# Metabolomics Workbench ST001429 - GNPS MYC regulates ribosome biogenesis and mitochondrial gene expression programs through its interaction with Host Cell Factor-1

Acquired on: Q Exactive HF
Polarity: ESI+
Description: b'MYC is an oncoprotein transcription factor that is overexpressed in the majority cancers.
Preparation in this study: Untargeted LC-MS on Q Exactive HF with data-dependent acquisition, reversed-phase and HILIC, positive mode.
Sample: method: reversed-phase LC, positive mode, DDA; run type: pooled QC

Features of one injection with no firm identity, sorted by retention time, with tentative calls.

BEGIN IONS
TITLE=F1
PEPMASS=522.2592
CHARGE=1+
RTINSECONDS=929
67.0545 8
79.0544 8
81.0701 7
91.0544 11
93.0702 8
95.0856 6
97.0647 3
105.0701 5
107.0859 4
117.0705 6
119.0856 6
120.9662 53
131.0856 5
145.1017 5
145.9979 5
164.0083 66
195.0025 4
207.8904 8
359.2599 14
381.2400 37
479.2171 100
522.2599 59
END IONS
Likely the lipid LPE 20:5 (C25H42NO7P, [M+Na]+).
Annotated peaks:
- 522.2599: precursor
- 479.2171: C23H37NaO7P+ (loss of C2H5N)
- 381.2400: C23H34NaO3+ (loss of C2H8NO4P)
- 164.0083: C2H8NNaO4P+
- 145.9979: C2H6NNaO3P+
- 145.1017: C11H13+
- 131.0856: C10H11+
- 119.0856: C9H11+
- 117.0705: C9H9+
- 105.0701: C8H9+
- 95.0856: C7H11+
- 93.0702: C7H9+
- 91.0544: C7H7+
- 81.0701: C6H9+
- 79.0544: C6H7+
- 67.0545: C5H7+

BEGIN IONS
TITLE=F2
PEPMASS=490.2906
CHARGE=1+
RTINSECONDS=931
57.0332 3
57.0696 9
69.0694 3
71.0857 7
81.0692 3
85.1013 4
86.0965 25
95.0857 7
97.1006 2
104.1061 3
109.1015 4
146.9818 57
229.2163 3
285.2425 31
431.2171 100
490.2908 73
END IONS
Tentatively the lipid LPC 14:0 (C22H46NO7P, [M+Na]+).
Annotated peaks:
- 490.2908: precursor
- 431.2171: C19H37NaO7P+ (loss of C3H9N)
- 285.2425: C17H33O3+
- 146.9818: C2H5NaO4P+
- 109.1015: C8H13+
- 95.0857: C7H11+
- 86.0965: C5H12N+
- 85.1013: C6H13+
- 71.0857: C5H11+
- 57.0696: C4H9+

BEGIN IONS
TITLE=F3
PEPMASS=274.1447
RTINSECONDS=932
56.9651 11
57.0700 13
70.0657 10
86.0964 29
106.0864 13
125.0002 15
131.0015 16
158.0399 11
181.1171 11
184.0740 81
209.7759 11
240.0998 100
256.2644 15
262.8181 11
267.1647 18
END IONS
By mass alone: 106.0864 C4H12NO2+, 86.0964 C5H12N+, 70.0657 C4H8N+, 57.0700 C4H9+.

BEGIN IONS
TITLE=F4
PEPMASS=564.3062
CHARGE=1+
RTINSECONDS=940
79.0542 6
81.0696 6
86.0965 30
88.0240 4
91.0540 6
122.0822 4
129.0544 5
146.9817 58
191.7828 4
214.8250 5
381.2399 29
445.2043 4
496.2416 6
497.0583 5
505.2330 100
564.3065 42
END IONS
Likely the lipid LPC 20:5 (C28H48NO7P, [M+Na]+). This scan alone may not settle the call.
Annotated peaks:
- 564.3065: precursor
- 505.2330: C25H39NaO7P+ (loss of C3H9N)
- 146.9817: C2H5NaO4P+
- 129.0544: C6H9O3+
- 122.0822: C4H12NO3+
- 91.0540: C7H7+
- 86.0965: C5H12N+
- 81.0696: C6H9+
- 79.0542: C6H7+

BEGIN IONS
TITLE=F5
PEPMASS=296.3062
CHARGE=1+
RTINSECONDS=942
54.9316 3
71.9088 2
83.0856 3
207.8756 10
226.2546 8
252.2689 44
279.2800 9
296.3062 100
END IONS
Ion C18H38N3+, likely [M+H]+ of C18H37N3; structure open.
Annotated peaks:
- 296.3062: precursor
- 279.2800: C18H35N2+ (loss of NH3)
- 252.2689: C17H34N+ (loss of CH4N2)
- 83.0856: C6H11+

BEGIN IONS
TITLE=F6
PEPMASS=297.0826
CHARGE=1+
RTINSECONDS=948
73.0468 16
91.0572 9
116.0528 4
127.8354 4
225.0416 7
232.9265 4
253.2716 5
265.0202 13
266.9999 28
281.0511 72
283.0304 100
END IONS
Reads as iron adduct ion (FeC10H25O4S+).

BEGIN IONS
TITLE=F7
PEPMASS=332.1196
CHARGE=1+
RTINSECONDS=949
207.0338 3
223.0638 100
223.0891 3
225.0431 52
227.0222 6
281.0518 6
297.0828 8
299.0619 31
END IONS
Reads as siloxane background ion.

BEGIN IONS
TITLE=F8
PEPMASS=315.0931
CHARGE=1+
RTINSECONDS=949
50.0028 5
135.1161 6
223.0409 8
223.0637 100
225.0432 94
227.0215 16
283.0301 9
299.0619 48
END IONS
Reads as siloxane background ion.
